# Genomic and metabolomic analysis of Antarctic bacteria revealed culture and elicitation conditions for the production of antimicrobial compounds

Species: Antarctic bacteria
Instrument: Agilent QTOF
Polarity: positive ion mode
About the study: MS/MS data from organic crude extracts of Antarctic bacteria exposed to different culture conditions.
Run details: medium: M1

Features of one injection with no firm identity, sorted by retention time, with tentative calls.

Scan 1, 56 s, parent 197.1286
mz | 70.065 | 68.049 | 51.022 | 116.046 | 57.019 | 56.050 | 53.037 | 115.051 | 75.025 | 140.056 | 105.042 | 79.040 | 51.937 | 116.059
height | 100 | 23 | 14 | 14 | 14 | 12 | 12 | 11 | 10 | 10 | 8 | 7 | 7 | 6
assignment | C4H8N+ | C4H6N+ | C4H3+ | - | - | C3H6N+ | C4H5+ | C4H7N2O2+ (loss of C6H10) | - | - | - | - | - | -
-> Ion C10H17N2O2+, likely [M+H]+ of C10H16N2O2; structure open.

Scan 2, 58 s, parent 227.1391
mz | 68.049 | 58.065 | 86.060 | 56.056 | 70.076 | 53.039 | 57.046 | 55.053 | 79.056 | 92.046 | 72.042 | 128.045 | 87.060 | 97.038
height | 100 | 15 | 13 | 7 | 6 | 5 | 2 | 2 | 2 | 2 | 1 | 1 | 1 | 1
assignment | C4H6N+ | C3H8N+ | C4H8NO+ | - | - | C4H5+ | - | - | - | - | - | - | - | -
-> Tentatively cyclo(L-Leu-L-4-Hyp), CC(C)CC1NC(=O)C2CC(O)CN2C1=O or a related isomer (C11H18N2O3, [M+H]+). Likely class: Carboxylic acids and derivatives.
Ranked candidates for C11H18N2O3 [M+H]+: 22% cyclo(L-Leu-L-4-Hyp), CC(C)CC1NC(=O)C2CC(O)CN2C1=O; 6% CC(C)CC1NC(=O)C2C(O)CCN2C1=O; 4% CCC(C)C1NC(=O)C2CC(O)CN2C1=O; 4% CCC(C)C1NC(=O)C2C(O)CCN2C1=O; 64% other

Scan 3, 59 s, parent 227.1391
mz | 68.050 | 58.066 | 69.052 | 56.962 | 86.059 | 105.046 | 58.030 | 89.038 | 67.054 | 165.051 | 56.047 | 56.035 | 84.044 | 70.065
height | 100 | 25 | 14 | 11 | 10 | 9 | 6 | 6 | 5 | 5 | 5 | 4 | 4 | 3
assignment | C4H6N+ | C3H8N+ | - | - | C4H8NO+ | - | C2H4NO+ | C7H5+ | C5H7+ | - | - | - | C4H6NO+ | -
-> Tentatively cyclo(L-Leu-L-4-Hyp), CC(C)CC1NC(=O)C2CC(O)CN2C1=O or a related isomer (C11H18N2O3, [M+H]+). Likely class: Carboxylic acids and derivatives.
Ranked candidates for C11H18N2O3 [M+H]+: 22% cyclo(L-Leu-L-4-Hyp), CC(C)CC1NC(=O)C2CC(O)CN2C1=O; 6% CC(C)CC1NC(=O)C2C(O)CCN2C1=O; 4% CCC(C)C1NC(=O)C2CC(O)CN2C1=O; 4% CCC(C)C1NC(=O)C2C(O)CCN2C1=O; 64% other

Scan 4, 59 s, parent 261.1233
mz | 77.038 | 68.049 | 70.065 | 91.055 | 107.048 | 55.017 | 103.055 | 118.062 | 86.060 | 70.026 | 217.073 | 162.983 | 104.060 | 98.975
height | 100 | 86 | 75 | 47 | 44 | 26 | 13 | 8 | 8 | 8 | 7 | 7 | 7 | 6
assignment | C6H5+ | C4H6N+ | C4H8N+ | C7H7+ | C7H7O+ | C3H3O+ | C8H7+ | - | C4H8NO+ | - | - | - | - | -
-> Tentatively cyclo(tyrosyl-prolyl), O=C1NC(Cc2ccc(O)cc2)C(=O)N2CCCC12 or a related isomer (C14H16N2O3, [M+H]+). Likely class: Carboxylic acids and derivatives.
Ranked candidates for C14H16N2O3 [M+H]+: 62% cyclo(tyrosyl-prolyl), O=C1NC(Cc2ccc(O)cc2)C(=O)N2CCCC12; 3% O=C1C2CCCN2C(=O)C(Cc2ccccc2)N1O (in silico); 35% other

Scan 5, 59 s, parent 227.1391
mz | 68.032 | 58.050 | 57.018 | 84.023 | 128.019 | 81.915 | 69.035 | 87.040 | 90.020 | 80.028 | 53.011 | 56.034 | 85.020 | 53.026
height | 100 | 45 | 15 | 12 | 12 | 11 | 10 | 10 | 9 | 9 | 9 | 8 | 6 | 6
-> The ion is C11H19N2O3+. This scan alone may not settle the call. Much of the strong signal is not assigned to this ion.

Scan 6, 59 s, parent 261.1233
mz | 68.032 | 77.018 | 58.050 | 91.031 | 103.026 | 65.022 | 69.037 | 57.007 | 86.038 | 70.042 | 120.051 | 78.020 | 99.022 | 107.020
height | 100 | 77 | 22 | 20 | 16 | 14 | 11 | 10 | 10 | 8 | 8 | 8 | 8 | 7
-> The ion is C14H17N2O3+. This scan alone may not settle the call. Much of the strong signal is not assigned to this ion.

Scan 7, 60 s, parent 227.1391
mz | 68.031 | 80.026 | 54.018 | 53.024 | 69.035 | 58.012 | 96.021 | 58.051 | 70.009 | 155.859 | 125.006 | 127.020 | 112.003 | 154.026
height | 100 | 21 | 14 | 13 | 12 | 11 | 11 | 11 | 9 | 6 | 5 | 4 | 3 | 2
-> Ion formula probably C11H19N2O3+. This scan alone may not settle the call. Much of the strong signal is not assigned to this ion.

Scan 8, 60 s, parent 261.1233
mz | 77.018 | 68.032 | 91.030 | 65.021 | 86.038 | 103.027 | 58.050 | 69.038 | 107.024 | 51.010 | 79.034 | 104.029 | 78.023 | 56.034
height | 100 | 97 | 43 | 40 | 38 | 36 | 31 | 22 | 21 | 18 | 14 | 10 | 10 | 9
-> The ion is C14H17N2O3+. This scan alone may not settle the call. Much of the strong signal is not assigned to this ion.

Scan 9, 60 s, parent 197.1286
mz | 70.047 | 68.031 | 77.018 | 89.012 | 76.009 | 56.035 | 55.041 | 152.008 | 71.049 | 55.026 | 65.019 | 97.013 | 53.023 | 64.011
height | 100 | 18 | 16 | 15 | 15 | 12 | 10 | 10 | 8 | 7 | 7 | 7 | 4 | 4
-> Ion formula probably C10H17N2O2+. This scan alone may not settle the call. Much of the strong signal is not assigned to this ion.

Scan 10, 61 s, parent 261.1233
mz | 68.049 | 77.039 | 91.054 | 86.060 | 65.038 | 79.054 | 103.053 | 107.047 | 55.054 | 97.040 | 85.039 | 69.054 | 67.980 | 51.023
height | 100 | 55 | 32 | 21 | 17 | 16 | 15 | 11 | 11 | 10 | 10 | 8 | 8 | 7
assignment | C4H6N+ | C6H5+ | C7H7+ | C4H8NO+ | C5H5+ | C6H7+ | C8H7+ | C7H7O+ | C4H7+ | C4H5N2O+ | C3H5N2O+ | - | - | C4H3+
-> Tentatively cyclo(tyrosyl-prolyl), O=C1NC(Cc2ccc(O)cc2)C(=O)N2CCCC12 or a related isomer (C14H16N2O3, [M+H]+). Likely class: Carboxylic acids and derivatives.
Ranked candidates for C14H16N2O3 [M+H]+: 61% cyclo(tyrosyl-prolyl), O=C1NC(Cc2ccc(O)cc2)C(=O)N2CCCC12; 3% O=C1C2CCCN2C(=O)C(Cc2ccccc2)N1O (in silico); 36% other

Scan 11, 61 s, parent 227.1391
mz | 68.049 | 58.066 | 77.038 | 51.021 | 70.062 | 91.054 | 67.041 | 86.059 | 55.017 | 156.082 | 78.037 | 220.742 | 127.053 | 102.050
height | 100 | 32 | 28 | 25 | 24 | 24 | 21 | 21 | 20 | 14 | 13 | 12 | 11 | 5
assignment | C4H6N+ | C3H8N+ | C6H5+ | C4H3+ | - | C7H7+ | - | C4H8NO+ | C3H3O+ | C11H10N+ (loss of H9NO3) | - | - | C10H7+ | -
-> Ion formula probably C11H19N2O3+.

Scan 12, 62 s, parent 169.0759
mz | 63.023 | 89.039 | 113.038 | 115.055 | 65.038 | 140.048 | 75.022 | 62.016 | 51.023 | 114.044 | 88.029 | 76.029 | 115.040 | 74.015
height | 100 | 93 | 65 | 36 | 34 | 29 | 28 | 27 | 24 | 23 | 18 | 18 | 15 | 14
assignment | C5H3+ | C7H5+ (loss of C4H4N2) | C9H5+ (loss of C2H4N2) | C9H7+ (loss of C2H2N2) | C5H5+ | C10H6N+ (loss of CH3N) | - | - | C4H3+ | - | - | - | - | -
-> Tentatively Norharman, c1ccc2c(c1)[nH]c1cnccc12 (C11H8N2, [M+H]+).
Ranked candidates for C11H8N2 [M+H]+: 53% Norharman, c1ccc2c(c1)[nH]c1cnccc12; 4% C1=Cc2c[nH]c3cccc(c23)C=N1; 43% other

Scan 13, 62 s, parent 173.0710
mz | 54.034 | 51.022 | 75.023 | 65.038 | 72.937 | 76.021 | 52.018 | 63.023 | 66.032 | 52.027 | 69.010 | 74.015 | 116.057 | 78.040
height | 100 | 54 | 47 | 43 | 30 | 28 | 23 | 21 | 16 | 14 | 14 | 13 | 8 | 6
assignment | C3H4N+ | C4H3+ | - | C5H5+ | - | - | C3H2N+ | C5H3+ | C4H4N+ | - | C2HN2O+ | - | - | -
-> Ion C10H9N2O+, likely [M+H]+ of C10H8N2O; structure open.

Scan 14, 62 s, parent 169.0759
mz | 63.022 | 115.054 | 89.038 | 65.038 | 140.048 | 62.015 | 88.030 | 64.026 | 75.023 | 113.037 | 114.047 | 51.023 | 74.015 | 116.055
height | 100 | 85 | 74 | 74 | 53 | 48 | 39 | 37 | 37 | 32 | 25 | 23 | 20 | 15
assignment | C5H3+ | C9H7+ (loss of C2H2N2) | C7H5+ (loss of C4H4N2) | C5H5+ | C10H6N+ (loss of CH3N) | - | - | - | - | C9H5+ (loss of C2H4N2) | - | C4H3+ | - | -
-> Tentatively Norharman, c1ccc2c(c1)[nH]c1cnccc12 (C11H8N2, [M+H]+).
Ranked candidates for C11H8N2 [M+H]+: 52% Norharman, c1ccc2c(c1)[nH]c1cnccc12; 4% C1=Cc2c[nH]c3cccc(c23)C=N1; 44% other

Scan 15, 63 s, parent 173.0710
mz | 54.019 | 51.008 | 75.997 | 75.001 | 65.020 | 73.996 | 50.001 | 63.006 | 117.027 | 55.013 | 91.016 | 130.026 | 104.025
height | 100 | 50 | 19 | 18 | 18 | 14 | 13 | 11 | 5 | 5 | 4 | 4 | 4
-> The ion is C10H9N2O+. This scan alone may not settle the call. Much of the strong signal is not assigned to this ion.

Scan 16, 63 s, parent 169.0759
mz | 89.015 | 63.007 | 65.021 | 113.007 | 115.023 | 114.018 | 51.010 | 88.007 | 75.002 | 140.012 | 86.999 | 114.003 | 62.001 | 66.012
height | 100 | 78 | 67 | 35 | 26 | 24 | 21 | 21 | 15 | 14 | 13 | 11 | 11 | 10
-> The ion is C11H9N2+. This scan alone may not settle the call. Much of the strong signal is not assigned to this ion.

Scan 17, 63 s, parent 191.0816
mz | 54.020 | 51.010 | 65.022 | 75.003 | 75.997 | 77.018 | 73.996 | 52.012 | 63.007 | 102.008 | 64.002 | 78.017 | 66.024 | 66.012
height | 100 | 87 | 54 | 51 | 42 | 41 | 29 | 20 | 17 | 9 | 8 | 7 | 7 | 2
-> Ion formula probably C10H11N2O2+. Much of the strong signal is not assigned to this ion.

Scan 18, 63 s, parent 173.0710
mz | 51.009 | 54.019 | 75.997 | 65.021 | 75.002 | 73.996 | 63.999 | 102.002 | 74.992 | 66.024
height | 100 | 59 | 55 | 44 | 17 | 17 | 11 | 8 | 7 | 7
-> The ion is C10H9N2O+. This scan alone may not settle the call. Much of the strong signal is not assigned to this ion.

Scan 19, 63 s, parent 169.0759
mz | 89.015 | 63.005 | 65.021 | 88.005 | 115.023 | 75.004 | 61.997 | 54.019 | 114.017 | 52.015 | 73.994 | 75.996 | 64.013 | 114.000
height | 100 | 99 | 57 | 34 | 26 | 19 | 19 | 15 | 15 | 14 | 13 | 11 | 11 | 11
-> The ion is C11H9N2+. This scan alone may not settle the call. Much of the strong signal is not assigned to this ion.

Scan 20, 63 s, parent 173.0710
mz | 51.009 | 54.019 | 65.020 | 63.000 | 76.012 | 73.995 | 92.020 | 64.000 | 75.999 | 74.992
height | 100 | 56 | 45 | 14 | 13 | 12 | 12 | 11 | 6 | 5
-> The ion is C10H9N2O+. This scan alone may not settle the call. Much of the strong signal is not assigned to this ion.

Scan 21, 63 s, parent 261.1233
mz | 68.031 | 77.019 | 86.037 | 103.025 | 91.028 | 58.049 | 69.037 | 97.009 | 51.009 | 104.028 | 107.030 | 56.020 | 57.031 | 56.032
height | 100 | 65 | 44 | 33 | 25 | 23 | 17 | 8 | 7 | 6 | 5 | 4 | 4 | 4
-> Ion formula probably C14H17N2O3+. This scan alone may not settle the call. Much of the strong signal is not assigned to this ion.

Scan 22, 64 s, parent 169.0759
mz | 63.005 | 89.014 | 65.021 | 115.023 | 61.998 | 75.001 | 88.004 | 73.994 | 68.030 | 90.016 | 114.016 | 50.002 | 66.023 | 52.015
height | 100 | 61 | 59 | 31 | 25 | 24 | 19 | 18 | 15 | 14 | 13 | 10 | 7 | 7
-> The ion is C11H9N2+. This scan alone may not settle the call. Much of the strong signal is not assigned to this ion.

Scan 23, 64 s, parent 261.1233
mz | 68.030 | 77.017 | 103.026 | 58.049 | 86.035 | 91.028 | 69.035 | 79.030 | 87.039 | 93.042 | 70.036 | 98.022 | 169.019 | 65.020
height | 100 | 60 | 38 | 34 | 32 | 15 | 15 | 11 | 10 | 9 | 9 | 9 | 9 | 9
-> The ion is C14H17N2O3+. This scan alone may not settle the call. Much of the strong signal is not assigned to this ion.

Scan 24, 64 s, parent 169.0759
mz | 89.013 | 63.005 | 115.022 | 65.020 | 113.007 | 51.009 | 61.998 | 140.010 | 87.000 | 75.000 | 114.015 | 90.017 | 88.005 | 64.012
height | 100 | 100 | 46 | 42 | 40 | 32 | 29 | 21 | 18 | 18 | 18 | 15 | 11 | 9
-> The ion is C11H9N2+. This scan alone may not settle the call. Much of the strong signal is not assigned to this ion.

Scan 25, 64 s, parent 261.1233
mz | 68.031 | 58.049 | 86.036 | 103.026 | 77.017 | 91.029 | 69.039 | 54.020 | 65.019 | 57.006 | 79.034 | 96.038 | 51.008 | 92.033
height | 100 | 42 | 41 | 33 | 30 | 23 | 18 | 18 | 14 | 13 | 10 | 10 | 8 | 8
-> Ion formula probably C14H17N2O3+. This scan alone may not settle the call. Much of the strong signal is not assigned to this ion.

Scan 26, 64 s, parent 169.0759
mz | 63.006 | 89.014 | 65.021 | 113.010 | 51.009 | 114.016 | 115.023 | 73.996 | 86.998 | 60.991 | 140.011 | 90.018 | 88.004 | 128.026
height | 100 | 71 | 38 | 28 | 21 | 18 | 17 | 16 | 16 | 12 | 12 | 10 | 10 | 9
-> The ion is C11H9N2+. This scan alone may not settle the call. Much of the strong signal is not assigned to this ion.

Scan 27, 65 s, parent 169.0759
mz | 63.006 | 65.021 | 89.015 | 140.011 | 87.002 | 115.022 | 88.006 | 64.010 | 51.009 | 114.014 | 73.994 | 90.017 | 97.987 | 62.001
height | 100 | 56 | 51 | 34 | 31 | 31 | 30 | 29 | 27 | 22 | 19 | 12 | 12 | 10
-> The ion is C11H9N2+. This scan alone may not settle the call. Much of the strong signal is not assigned to this ion.

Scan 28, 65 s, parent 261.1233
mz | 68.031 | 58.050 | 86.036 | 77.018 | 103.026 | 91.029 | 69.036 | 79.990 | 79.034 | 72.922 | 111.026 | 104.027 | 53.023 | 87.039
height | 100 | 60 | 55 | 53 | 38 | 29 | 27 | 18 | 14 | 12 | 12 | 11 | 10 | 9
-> The ion is C14H17N2O3+. This scan alone may not settle the call. Much of the strong signal is not assigned to this ion.

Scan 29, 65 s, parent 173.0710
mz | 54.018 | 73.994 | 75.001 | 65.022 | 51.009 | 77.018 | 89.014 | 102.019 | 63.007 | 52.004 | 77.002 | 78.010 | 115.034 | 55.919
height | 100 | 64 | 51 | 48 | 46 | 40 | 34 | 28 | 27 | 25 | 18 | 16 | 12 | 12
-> The ion is C10H9N2O+. This scan alone may not settle the call. Much of the strong signal is not assigned to this ion.
